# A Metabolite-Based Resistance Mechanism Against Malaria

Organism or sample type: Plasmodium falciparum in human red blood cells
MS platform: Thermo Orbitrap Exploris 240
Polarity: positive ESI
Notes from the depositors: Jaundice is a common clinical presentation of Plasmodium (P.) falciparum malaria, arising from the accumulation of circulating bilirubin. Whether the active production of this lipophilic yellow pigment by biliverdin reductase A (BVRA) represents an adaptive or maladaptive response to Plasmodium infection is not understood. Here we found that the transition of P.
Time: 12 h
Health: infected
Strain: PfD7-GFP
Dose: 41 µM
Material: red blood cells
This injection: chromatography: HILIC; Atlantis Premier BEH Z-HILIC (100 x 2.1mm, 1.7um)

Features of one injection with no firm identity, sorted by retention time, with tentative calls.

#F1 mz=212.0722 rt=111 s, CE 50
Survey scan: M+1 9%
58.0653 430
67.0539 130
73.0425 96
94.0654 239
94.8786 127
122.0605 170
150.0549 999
By mass alone: 67.0539 C5H7+, 58.0653 C3H8N+.

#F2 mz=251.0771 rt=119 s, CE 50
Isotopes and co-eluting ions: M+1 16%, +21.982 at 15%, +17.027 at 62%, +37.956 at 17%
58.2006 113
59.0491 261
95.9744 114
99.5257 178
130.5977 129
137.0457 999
Tentative composition C10H11N4O4+. (p = 0.88)

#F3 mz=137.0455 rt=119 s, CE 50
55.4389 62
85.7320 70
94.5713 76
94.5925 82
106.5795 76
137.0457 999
Tentative composition C5H5N4O+. A better scan would help confirm this.
